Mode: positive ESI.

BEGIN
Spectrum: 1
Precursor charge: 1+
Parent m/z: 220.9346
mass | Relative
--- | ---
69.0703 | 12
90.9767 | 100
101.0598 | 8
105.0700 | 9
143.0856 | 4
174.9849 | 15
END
Unknown. Retention 234 s.

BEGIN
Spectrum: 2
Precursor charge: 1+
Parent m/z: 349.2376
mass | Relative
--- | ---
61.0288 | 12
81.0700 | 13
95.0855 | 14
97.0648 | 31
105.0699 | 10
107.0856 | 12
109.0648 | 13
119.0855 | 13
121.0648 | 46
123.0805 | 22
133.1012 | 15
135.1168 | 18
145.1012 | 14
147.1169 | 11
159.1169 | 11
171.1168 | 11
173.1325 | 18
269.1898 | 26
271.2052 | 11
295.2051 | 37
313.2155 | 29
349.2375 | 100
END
[M+H]+ of C21H32O4; best candidate, uncertain: 20beta-dihydrocorticosterone, CC12CCC(=O)C=C1CCC1C2C(O)CC2(C)C(C(O)CO)CCC12. Class: Steroids and steroid derivatives. Retention 235 s.
Chance of each structure for C21H32O4 [M+H]+: 0.53 20beta-dihydrocorticosterone, CC12CCC(=O)C=C1CCC1C2C(O)CC2(C)C(C(O)CO)CCC12 | 0.05 CC12CCC3C(CCC4=CC(=O)CC(O)C43C)C1CCC2C(O)CO | 0.42 other
Annotated peaks: 61.0288: C2H5O2+ | 81.0700: C6H9+ | 95.0855: C7H11+ | 97.0648: C6H9O+ | 105.0699: C8H9+ | 107.0856: C8H11+ | 109.0648: C7H9O+ | 119.0855: C9H11+ | 121.0648: C8H9O+ | 123.0805: C8H11O+ | 133.1012: C10H13+ | 135.1168: C10H15+ | 145.1012: C11H13+ | 147.1169: C11H15+ | 159.1169: C12H15+ (C9H18O4 lost) | 171.1168: C13H15+ (C8H18O4 lost) | 173.1325: C13H17+ (C8H16O4 lost) | 269.1898: C19H25O+ (C2H8O3 lost) | 271.2052: C19H27O+ (C2H6O3 lost) | 295.2051: C21H27O+ (3 H2O lost) | 313.2155: C21H29O2+ (2 H2O lost) | 349.2375: C21H33O4+ (precursor)

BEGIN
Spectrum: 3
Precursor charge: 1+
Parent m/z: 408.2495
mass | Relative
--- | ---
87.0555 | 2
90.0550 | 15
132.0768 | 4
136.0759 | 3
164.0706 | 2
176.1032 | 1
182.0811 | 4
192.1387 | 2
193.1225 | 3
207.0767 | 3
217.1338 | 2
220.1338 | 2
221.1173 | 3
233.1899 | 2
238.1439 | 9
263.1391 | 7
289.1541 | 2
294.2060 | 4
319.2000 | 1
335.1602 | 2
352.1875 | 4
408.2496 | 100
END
Precursor loses C4H8 to 352.1875. Formula candidates: C21H34N3O5+ 0.67. The first would be C21H33N3O5 as [M+H]+. Assuming C21H34N3O5+: fragment formulas: 352.1875 C17H26N3O5+, 335.1602 C17H23N2O5+, 294.2060 C17H28NO3+, 289.1541 C16H21N2O3+, 263.1391 C14H19N2O3+, 238.1439 C13H20NO3+, 233.1899 C16H25O+, 221.1173 C13H17O3+, 220.1338 C13H18NO2+, 217.1338 C13H17N2O+, 207.0767 C10H11N2O3+, 193.1225 C12H17O2+, 192.1387 C12H18NO+, 182.0811 C9H12NO3+, 176.1032 C6H14N3O3+, 164.0706 C9H10NO2+, 136.0759 C8H10NO+, 132.0768 C4H10N3O2+, 90.0550 C3H8NO2+, 87.0555 C3H7N2O+. Retention 238 s.

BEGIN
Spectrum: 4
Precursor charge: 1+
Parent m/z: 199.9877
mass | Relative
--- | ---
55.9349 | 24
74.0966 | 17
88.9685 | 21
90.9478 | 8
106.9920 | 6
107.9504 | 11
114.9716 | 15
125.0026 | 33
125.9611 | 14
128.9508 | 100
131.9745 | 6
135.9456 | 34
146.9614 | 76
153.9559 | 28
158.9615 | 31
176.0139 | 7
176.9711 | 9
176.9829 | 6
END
Likely inorganic or metal-containing ion. Retention 239 s.

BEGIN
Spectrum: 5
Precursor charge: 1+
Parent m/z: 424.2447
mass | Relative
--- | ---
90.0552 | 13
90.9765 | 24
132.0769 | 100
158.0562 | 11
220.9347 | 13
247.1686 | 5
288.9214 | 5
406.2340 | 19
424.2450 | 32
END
Tentative composition C21H34N3O6+. Retention 240 s.
Annotated peaks: 90.0552: C3H8NO2+ | 132.0769: C4H10N3O2+ | 158.0562: C5H8N3O3+ | 247.1686: C16H23O2+ (C5H11N3O4 lost) | 406.2340: C21H32N3O5+ (H2O lost) | 424.2450: C21H34N3O6+ (precursor)

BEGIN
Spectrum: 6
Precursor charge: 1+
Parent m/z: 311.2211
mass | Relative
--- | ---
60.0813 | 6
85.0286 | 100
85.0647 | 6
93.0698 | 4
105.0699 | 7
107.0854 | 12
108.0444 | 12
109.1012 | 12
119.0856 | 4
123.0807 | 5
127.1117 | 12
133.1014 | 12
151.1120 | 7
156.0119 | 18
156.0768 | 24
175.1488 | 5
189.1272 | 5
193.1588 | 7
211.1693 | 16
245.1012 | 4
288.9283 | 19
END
Tentative composition C18H31O4+. Another ion of the same compound would help confirm this. Retention 241 s.
Annotated peaks: 85.0286: C4H5O2+ | 85.0647: C5H9O+ | 93.0698: C7H9+ | 105.0699: C8H9+ | 107.0854: C8H11+ | 109.1012: C8H13+ | 119.0856: C9H11+ (C9H20O4 lost) | 123.0807: C8H11O+ (C10H20O3 lost) | 127.1117: C8H15O+ (C10H16O3 lost) | 133.1014: C10H13+ (C8H18O4 lost) | 151.1120: C10H15O+ (C8H16O3 lost) | 175.1488: C13H19+ (C5H12O4 lost) | 193.1588: C13H21O+ (C5H10O3 lost) | 211.1693: C13H23O2+ (C5H8O2 lost)

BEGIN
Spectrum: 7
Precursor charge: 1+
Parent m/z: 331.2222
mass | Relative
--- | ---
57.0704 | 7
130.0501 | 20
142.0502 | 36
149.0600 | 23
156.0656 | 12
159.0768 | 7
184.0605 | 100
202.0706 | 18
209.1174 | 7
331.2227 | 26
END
Likely formula C16H30N2O5 ([M+H]+, ion C16H31N2O5+). Retention 242 s.
Chance of each structure for C16H30N2O5 [M+H]+: 0.10 CCCCC(CC)COC(=O)CCNC(CCC(N)=O)C(=O)O (in silico) | 0.03 CCCCCCCCOC(=O)CCNC(CCC(N)=O)C(=O)O (in silico) | 0.87 other
Annotated peaks: 57.0704: C4H9+ | 130.0501: C5H8NO3+ | 142.0502: C6H8NO3+ (C10H23NO2 lost) | 149.0600: C9H9O2+ (C7H22N2O3 lost) | 156.0656: C7H10NO3+ (C9H21NO2 lost) | 159.0768: C6H11N2O3+ (C10H20O2 lost) | 202.0706: C8H12NO5+ (C8H19N lost) | 331.2227: C16H31N2O5+ (precursor)

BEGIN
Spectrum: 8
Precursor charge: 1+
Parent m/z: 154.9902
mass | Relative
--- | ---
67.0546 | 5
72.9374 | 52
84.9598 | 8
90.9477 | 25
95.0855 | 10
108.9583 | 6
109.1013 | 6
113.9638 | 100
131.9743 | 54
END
Likely inorganic or metal-containing ion. Retention 242 s.

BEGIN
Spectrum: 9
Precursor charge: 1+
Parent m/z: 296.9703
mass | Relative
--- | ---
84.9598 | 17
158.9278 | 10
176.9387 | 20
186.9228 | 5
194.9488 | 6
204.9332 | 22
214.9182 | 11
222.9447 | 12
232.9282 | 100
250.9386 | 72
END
Likely inorganic or metal-containing ion. Retention 243 s.

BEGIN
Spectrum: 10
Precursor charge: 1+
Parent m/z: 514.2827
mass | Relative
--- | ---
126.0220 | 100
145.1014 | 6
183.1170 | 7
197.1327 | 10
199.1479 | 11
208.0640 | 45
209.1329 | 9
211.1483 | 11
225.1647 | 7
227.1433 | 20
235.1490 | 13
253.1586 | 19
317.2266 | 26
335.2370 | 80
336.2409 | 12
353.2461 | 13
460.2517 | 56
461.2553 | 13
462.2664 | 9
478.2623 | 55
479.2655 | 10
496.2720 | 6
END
[M+H]+ of C26H43NO7S; best candidate, uncertain: 7-oxo-taurodeoxycholate, CC(CCC(=O)NCCS(=O)(=O)O)C1CCC2C3C(=O)CC4CC(O)CCC4(C)C3CC(O)C12C. Retention 243 s.
Chance of each structure for C26H43NO7S [M+H]+: 0.54 7-oxo-taurodeoxycholate, CC(CCC(=O)NCCS(=O)(=O)O)C1CCC2C3C(=O)CC4CC(O)CCC4(C)C3CC(O)C12C | 0.46 other
Annotated peaks: 126.0220: C2H8NO3S+ | 145.1014: C11H13+ | 183.1170: C14H15+ | 197.1327: C15H17+ | 199.1479: C15H19+ | 208.0640: C7H14NO4S+ | 209.1329: C16H17+ | 211.1483: C16H19+ | 225.1647: C17H21+ | 227.1433: C16H19O+ | 235.1490: C18H19+ | 253.1586: C18H21O+ | 317.2266: C24H29+ (C2H15NO7S lost) | 335.2370: C24H31O+ (C2H13NO6S lost) | 353.2461: C24H33O2+ (C2H11NO5S lost) | 460.2517: C26H38NO4S+ (3 H2O lost) | 478.2623: C26H40NO5S+ (2 H2O lost) | 496.2720: C26H42NO6S+ (H2O lost)

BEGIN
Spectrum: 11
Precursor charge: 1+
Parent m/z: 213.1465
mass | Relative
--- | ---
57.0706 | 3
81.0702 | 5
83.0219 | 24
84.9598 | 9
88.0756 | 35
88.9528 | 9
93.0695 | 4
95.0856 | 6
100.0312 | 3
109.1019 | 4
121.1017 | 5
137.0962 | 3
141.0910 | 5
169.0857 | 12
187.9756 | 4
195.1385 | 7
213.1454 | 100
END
Fragments with one fitting formula: 141.0910 C8H13O2+, 137.0962 C9H13O+, 93.0695 C7H9+, 57.0706 C4H9+. Retention 243 s.

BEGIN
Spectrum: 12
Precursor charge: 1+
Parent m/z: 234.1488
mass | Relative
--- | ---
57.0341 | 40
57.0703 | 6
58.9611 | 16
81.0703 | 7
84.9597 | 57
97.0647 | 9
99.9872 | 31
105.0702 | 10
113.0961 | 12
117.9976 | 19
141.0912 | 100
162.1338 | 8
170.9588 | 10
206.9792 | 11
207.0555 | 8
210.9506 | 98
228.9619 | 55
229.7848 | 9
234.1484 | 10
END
Tentative composition C14H20NO2+. Retention 243 s.

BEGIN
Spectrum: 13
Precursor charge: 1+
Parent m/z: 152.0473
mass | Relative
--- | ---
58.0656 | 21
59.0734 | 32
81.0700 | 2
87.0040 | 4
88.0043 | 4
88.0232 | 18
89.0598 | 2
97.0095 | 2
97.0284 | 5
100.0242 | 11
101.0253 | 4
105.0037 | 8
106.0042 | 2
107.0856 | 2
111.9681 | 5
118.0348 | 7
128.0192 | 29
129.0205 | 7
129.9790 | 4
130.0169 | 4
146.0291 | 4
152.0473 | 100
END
Tentative composition C6H11KNO+. Another ion of the same compound would help confirm this. Retention 243 s.

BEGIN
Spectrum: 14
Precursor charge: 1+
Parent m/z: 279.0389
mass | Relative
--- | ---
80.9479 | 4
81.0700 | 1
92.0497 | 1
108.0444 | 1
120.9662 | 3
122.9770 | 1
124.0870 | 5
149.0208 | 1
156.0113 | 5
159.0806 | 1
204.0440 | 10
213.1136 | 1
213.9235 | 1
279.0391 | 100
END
Fragments with one fitting formula: 124.0870 C6H10N3+, 108.0444 C6H6NO+, 92.0497 C6H6N+. Retention 245 s.

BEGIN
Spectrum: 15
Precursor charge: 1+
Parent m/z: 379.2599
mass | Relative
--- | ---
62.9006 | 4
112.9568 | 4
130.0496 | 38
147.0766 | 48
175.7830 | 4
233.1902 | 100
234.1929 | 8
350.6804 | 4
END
Fragments with one fitting formula: 147.0766 C5H11N2O3+, 130.0496 C5H8NO3+. Formula candidates: C21H35N2O4+ 0.40. Retention 245 s.

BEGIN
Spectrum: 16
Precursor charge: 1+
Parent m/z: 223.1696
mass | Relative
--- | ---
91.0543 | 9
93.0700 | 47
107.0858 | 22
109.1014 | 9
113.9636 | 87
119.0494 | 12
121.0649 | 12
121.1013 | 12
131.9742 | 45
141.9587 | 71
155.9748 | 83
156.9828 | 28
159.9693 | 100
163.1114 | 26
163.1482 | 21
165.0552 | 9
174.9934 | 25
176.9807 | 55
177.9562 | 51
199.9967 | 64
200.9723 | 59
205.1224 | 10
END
Composition C14H23O2+; not identified further. A better scan would help confirm this. Some main peaks are unassigned, so the spectrum may be mixed. Retention 246 s.

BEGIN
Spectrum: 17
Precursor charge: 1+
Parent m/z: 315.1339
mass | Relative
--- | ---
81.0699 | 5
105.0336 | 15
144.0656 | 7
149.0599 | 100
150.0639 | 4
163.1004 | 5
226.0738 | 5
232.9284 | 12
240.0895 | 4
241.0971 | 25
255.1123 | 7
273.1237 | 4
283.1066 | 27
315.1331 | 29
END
Tentative composition C17H19N2O4+. Retention 246 s.
Annotated peaks: 81.0699: C6H9+ | 105.0336: C7H5O+ | 144.0656: C6H10NO3+ (C11H9NO lost) | 149.0599: C9H9O2+ (C8H10N2O2 lost) | 241.0971: C14H13N2O2+ (C3H6O2 lost) | 255.1123: C15H15N2O2+ (C2H4O2 lost) | 273.1237: C15H17N2O3+ (C2H2O lost) | 283.1066: C16H15N2O3+ (CH4O lost) | 315.1331: C17H19N2O4+ (precursor)

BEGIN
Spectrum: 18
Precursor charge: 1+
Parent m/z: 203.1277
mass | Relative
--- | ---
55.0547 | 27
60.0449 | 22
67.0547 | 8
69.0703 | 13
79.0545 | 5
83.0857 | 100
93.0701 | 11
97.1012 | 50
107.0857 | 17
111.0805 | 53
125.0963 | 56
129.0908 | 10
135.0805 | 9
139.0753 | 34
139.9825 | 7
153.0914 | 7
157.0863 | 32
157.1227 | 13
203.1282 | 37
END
Tentatively Sebacic acid, O=C(O)CCCCCCCCC(=O)O or a related isomer (C10H18O4, [M+H]+). Retention 246 s.
Chance of each structure for C10H18O4 [M+H]+: 0.30 COC(=O)CCCCCCCC(=O)O | 0.25 Sebacic acid, O=C(O)CCCCCCCCC(=O)O | 0.45 other
Annotated peaks: 55.0547: C4H7+ (C6H12O4 lost) | 67.0547: C5H7+ (C5H12O4 lost) | 69.0703: C5H9+ (C5H10O4 lost) | 79.0545: C6H7+ (C4H12O4 lost) | 83.0857: C6H11+ (C4H8O4 lost) | 93.0701: C7H9+ (C3H10O4 lost) | 97.1012: C7H13+ (C3H6O4 lost) | 107.0857: C8H11+ (C2H8O4 lost) | 111.0805: C7H11O+ (C3H8O3 lost) | 125.0963: C8H13O+ (C2H6O3 lost) | 129.0908: C7H13O2+ (C3H6O2 lost) | 135.0805: C9H11O+ (CH8O3 lost) | 139.0753: C8H11O2+ (C2H8O2 lost) | 153.0914: C9H13O2+ (CH6O2 lost) | 157.0863: C8H13O3+ (C2H6O lost) | 157.1227: C9H17O2+ (CH2O2 lost) | 203.1282: C10H19O4+ (precursor)

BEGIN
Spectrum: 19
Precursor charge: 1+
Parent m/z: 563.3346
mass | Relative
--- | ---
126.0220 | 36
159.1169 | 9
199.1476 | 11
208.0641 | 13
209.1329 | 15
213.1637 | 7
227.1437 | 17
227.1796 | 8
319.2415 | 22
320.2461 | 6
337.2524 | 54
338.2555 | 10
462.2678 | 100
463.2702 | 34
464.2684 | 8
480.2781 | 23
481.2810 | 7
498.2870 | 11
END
Likely formula C27H47NO8S ([M+NH4]+, ion C27H51N2O8S+). Retention 250 s.
Chance of each structure for C27H47NO8S [M+NH4]+: 0.11 CC(CCC(=O)NCCS(=O)(=O)O)C1CCC2C3C(O)CC4CC(OCO)CCC4(C)C3CC(O)C12C (in silico) | 0.03 CC(CCC(=O)NCCS(=O)(=O)O)C1CCC2C3C(OCO)CC4CC(O)CCC4(C)C3CC(O)C12C (in silico) | 0.86 other
Annotated peaks: 126.0220: C2H8NO3S+ | 159.1169: C12H15+ | 199.1476: C15H19+ | 208.0641: C7H14NO4S+ | 209.1329: C16H17+ | 213.1637: C16H21+ | 227.1437: C16H19O+ | 227.1796: C17H23+ | 462.2678: C26H40NO4S+ (CH11NO4 lost) | 464.2684: C22H42NO7S+ (C5H9NO lost) | 480.2781: C26H42NO5S+ (CH9NO3 lost) | 498.2870: C26H44NO6S+ (CH7NO2 lost)

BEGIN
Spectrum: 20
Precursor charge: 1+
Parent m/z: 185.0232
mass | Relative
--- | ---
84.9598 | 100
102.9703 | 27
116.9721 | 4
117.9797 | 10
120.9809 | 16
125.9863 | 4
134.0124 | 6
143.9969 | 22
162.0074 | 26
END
Reads as calcium adduct ion (CaC5H9N2O3+). Retention 250 s.

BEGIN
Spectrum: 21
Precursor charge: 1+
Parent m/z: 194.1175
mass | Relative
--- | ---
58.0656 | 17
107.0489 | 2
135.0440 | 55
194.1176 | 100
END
[M]+ of C11H16NO2; best candidate, uncertain: (4-carboxyphenyl)methyl-trimethylazanium, C[N+](C)(C)Cc1ccc(C(=O)O)cc1. Retention 250 s.
Chance of each structure for C11H16NO2 [M]+: 0.58 (4-carboxyphenyl)methyl-trimethylazanium, C[N+](C)(C)Cc1ccc(C(=O)O)cc1 | 0.06 (3-carboxyphenyl)methyl-trimethylazanium, C[N+](C)(C)Cc1cccc(C(=O)O)c1 | 0.36 other
Annotated peaks: 58.0656: C3H8N+ (C8H8O2 lost) | 107.0489: C7H7O+ (C4H9NO lost) | 135.0440: C8H7O2+ (C3H9N lost) | 194.1176: C11H16NO2+ (precursor)

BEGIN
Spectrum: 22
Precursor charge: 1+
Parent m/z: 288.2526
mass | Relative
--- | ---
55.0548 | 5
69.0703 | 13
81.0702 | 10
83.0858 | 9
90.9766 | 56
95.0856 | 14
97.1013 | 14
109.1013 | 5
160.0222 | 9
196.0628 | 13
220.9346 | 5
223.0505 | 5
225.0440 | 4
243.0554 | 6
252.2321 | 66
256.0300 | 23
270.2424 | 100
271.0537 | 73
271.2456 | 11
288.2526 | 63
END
Likely formula C16H33NO3 ([M+H]+, ion C16H34NO3+). A better scan would help confirm this. Retention 251 s.
Annotated peaks: 55.0548: C4H7+ | 69.0703: C5H9+ | 81.0702: C6H9+ | 83.0858: C6H11+ | 95.0856: C7H11+ (C9H23NO3 lost) | 97.1013: C7H13+ (C9H21NO3 lost) | 109.1013: C8H13+ (C8H21NO3 lost) | 252.2321: C16H30NO+ (2 H2O lost) | 270.2424: C16H32NO2+ (H2O lost) | 288.2526: C16H34NO3+ (precursor)
